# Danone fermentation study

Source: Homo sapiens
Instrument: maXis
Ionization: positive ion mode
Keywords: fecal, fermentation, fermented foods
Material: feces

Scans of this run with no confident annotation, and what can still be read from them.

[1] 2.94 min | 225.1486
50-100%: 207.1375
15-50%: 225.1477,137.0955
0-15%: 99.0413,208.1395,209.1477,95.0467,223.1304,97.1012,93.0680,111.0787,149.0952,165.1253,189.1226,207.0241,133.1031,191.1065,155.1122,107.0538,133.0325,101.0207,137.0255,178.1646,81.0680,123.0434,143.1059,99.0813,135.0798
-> Ion C13H21O3+, likely [M+H]+ of C13H20O3; structure open. (p = 0.73).
Peak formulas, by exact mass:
- 225.1477 = C13H21O3+ precursor
- 207.1375 = C13H19O2+ loss of H2O
- 191.1065 = C12H15O2+ loss of CH6O
- 149.0952 = C10H13O+ loss of C3H8O2
- 143.1059 = C8H15O2+ loss of C5H6O
- 137.0955 = C9H13O+ loss of C4H8O2
- 135.0798 = C9H11O+ loss of C4H10O2
- 123.0434 = C7H7O2+
- 99.0813 = C6H11O+
- 97.1012 = C7H13+

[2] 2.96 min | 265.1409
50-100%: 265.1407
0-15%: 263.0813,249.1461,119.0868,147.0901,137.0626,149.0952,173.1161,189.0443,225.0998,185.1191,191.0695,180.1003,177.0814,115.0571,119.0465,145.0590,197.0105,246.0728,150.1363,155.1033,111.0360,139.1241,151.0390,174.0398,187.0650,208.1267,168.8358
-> Best ion formula, uncertain: C13H22NaO4+. This scan alone may not settle the call.

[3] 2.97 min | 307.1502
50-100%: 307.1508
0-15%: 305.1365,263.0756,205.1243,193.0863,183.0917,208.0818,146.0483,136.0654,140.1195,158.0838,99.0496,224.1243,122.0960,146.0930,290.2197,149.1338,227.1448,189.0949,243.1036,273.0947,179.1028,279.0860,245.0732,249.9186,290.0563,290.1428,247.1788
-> Best ion formula, uncertain: C15H24NaO5+. This scan alone may not settle the call.

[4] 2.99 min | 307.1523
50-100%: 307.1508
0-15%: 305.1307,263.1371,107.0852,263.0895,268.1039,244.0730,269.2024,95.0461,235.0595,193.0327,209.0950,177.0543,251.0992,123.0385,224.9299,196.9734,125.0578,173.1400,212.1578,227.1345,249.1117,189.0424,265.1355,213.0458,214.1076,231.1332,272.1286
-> Best ion formula, uncertain: C15H24NaO5+. This scan alone may not settle the call.

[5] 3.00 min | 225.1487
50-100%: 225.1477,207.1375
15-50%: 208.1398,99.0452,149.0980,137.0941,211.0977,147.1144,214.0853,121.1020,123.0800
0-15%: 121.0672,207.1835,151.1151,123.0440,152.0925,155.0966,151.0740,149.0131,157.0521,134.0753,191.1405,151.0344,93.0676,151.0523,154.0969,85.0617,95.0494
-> Best ion formula, uncertain: C13H21O3+.

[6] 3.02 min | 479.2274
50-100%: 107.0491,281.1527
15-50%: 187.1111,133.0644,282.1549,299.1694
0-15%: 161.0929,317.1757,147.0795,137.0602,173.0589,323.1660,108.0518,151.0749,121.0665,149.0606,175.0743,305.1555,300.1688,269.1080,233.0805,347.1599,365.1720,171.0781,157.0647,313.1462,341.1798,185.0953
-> Tentatively OCC1OC(OC(CCc2ccc(O)cc2)CC(O)CCc2ccc(O)cc2)C(O)C(O)C1O or a related isomer (C25H34O9, [M+H]+). Class: Diarylheptanoids. (p = 0.52).
Ranked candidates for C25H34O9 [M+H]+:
- OCC1OC(OC(CCc2ccc(O)cc2)CC(O)CCc2ccc(O)cc2)C(O)C(O)C1O: 0.32
- OCC1OC(OC(CCc2ccc(O)cc2)C(O)CCCc2ccc(O)cc2)C(O)C(O)C1O: 0.04
- not listed: 0.64
Peak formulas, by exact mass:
- 299.1694 = C12H27O8+
- 281.1527 = C19H21O2+
- 233.0805 = C13H13O4+
- 187.1111 = C13H15O+
- 175.0743 = C11H11O2+
- 173.0589 = C11H9O2+
- 157.0647 = C11H9O+
- 151.0749 = C9H11O2+
- 147.0795 = C10H11O+
- 137.0602 = C8H9O2+
- 133.0644 = C9H9O+
- 107.0491 = C7H7O+

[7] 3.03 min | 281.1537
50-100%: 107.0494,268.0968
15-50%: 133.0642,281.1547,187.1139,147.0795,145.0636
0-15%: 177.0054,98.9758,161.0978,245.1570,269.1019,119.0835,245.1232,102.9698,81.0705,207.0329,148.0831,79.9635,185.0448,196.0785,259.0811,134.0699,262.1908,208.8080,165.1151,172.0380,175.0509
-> Best ion formula, uncertain: C19H21O2+. (p = 0.70).
Ranked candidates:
- 4-[7-(4-hydroxyphenyl)hepta-1,6-dienyl]phenol, Oc1ccc(C=CCCCC=Cc2ccc(O)cc2)cc1 as [M+H]+: 0.19
- 1,7-bis(4-hydroxyphenyl)-(6E)-6-hepten-3-ol, Oc1ccc(C=CCCC(O)CCc2ccc(O)cc2)cc1 as [M+H-H2O]+: 0.11
- not listed: 0.70
Peak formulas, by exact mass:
- 281.1547 = C19H21O2+ precursor
- 147.0795 = C10H11O+
- 145.0636 = C10H9O+
- 133.0642 = C9H9O+
- 107.0494 = C7H7O+
- 81.0705 = C6H9+

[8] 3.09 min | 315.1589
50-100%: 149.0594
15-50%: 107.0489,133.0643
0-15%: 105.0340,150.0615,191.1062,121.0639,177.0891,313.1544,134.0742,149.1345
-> [M+H]+ of C19H22O4; probably Platyphyllonol, O=C(CCc1ccc(O)cc1)CC(O)CCc1ccc(O)cc1 or a near isomer. Class: Diarylheptanoids. (p = 0.81).
Ranked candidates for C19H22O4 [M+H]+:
- Platyphyllonol, O=C(CCc1ccc(O)cc1)CC(O)CCc1ccc(O)cc1: 0.35
- not listed: 0.65
Peak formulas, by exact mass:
- 149.0594 = C9H9O2+
- 133.0643 = C9H9O+
- 107.0489 = C7H7O+
- 105.0340 = C7H5O+

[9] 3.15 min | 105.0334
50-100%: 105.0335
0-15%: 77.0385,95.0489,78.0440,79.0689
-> Ion formula C7H5O+; adduct and structure open. This scan alone may not settle the call. (p = 0.95).
Ranked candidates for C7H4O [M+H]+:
- bicyclo[2.2.1]hepta-1(6),3,5-trien-2-one, O=C1C=C2C=C=C1C2: 0.08
- bicyclo[3.1.0]hexa-1,3,5-triene-2-carbaldehyde, O=Cc1ccc2cc1-2: 0.05
- C=C1C=C=C=CC1=O: 0.03
- not listed: 0.84
Peak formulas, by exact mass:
- 105.0335 = C7H5O+ precursor
- 77.0385 = C6H5+ loss of CO

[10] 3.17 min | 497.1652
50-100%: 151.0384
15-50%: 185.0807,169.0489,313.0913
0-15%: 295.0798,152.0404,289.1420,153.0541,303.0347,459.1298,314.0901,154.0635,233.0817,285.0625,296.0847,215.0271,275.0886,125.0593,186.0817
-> Tentatively COc1cc(C(=O)OCC2OC(Oc3cc(OC)c(OC)c(OC)c3)C(O)C(O)C2O)ccc1O or a related isomer (C23H28O12, [M+H]+). Class: Tannins. (p = 0.50).
Ranked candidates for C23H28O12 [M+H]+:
- COc1cc(C(=O)OCC2OC(Oc3cc(OC)c(OC)c(OC)c3)C(O)C(O)C2O)ccc1O: 0.50
- not listed: 0.50
Peak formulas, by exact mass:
- 313.0913 = C14H17O8+
- 303.0347 = C11H11O10+
- 295.0798 = C14H15O7+
- 185.0807 = C9H13O4+
- 169.0489 = C8H9O4+
- 153.0541 = C8H9O3+
- 151.0384 = C8H7O3+

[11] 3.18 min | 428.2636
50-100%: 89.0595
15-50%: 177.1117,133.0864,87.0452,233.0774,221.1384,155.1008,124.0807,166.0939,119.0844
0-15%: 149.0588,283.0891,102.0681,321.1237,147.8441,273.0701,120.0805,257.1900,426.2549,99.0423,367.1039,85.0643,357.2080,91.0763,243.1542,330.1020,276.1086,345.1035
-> Best ion formula, uncertain: C22H38NO7+. (p = 0.86).
Peak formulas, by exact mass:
- 221.1384 = C10H21O5+
- 177.1117 = C8H17O4+
- 149.0588 = C9H9O2+
- 133.0864 = C6H13O3+
- 120.0805 = C8H10N+
- 119.0844 = C9H11+
- 89.0595 = C4H9O2+
- 85.0643 = C5H9O+

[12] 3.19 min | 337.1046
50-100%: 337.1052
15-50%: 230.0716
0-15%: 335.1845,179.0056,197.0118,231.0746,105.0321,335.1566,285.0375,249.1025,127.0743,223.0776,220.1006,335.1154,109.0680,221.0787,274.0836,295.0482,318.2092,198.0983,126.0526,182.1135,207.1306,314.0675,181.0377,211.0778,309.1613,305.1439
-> Ion C18H18NaO5+, likely [M+Na]+ of C18H18O5; structure open. This scan alone may not settle the call. (p = 0.73).
Ranked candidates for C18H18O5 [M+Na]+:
- Diethylene glycol dibenzoate, O=C(OCCOCCOC(=O)c1ccccc1)c1ccccc1: 0.10
- not listed: 0.90
Peak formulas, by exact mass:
- 337.1052 = C18H18NaO5+ precursor
- 230.0716 = C17H10O+•
- 221.0787 = C10H14NaO4+
- 127.0743 = C7H11O2+

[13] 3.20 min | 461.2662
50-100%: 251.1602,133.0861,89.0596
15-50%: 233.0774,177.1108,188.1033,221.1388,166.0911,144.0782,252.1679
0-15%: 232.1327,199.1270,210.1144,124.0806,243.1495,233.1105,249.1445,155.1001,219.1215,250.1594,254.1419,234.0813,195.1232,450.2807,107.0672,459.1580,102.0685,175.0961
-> Low-mass fragments fit 133.0861 C6H13O3+, 89.0596 C4H9O2+. Possible markers: 133.0861 (polyethylene glycol unit), 89.0596 (polyethylene glycol unit). No formula scored well. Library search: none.

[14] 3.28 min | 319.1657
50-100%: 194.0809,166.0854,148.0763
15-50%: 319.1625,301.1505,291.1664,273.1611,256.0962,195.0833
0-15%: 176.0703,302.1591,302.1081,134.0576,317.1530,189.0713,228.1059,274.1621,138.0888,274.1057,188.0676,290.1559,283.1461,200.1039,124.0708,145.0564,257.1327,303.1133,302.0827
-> Best ion formula, uncertain: C17H23N2O4+. This scan alone may not settle the call. (p = 0.82).
Peak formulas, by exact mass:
- 319.1625 = C17H23N2O4+ precursor
- 256.0962 = C15H14NO3+ loss of C2H9NO
- 194.0809 = C10H12NO3+
- 176.0703 = C10H10NO2+
- 166.0854 = C9H12NO2+
- 148.0763 = C9H10NO+

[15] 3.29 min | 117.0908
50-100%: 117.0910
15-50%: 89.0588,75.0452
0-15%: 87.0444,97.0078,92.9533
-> Ion C6H13O2+, likely [M+H]+ of C6H12O2; structure open. This scan alone may not settle the call. (p = 0.84).
Ranked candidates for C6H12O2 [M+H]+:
- Methyl pentanoate, CCCCC(=O)OC: 0.33
- propyl propanoate, CCCOC(=O)CC: 0.14
- Ethyl isobutyrate, CCOC(=O)C(C)C: 0.08
- not listed: 0.45
Peak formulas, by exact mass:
- 117.0910 = C6H13O2+ precursor
- 89.0588 = C4H9O2+ loss of C2H4
- 87.0444 = C4H7O2+ loss of C2H6

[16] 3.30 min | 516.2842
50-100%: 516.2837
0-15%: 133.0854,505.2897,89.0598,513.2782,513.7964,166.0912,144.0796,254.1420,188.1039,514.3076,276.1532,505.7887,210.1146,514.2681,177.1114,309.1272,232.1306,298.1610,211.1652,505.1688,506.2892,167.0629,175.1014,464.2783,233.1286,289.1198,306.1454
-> Low-mass fragments fit 133.0854 C6H13O3+, 89.0598 C4H9O2+. Possible markers: 133.0854 (polyethylene glycol unit), 89.0598 (polyethylene glycol unit). No formula scored well. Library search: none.

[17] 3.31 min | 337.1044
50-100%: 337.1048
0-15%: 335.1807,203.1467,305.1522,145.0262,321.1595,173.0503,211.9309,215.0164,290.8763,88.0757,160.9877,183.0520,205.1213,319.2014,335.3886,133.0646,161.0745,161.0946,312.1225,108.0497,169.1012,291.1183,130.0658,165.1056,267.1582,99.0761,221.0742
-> Best ion formula, uncertain: C18H18NaO5+. This scan alone may not settle the call.

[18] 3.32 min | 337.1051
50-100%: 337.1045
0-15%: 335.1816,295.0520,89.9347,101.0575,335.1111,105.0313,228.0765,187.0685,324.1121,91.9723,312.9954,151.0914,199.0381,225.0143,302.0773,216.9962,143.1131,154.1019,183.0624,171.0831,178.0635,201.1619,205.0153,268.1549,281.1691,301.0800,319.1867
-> Best ion formula, uncertain: C18H18NaO5+. This scan alone may not settle the call.

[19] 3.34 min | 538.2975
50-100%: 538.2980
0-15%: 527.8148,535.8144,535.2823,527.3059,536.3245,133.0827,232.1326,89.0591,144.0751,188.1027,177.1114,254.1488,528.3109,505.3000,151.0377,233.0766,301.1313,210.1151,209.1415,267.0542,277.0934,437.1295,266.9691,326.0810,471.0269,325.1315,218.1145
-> Best ion formula, uncertain: C26H45NNaO9+. This ion alone may not settle the call.
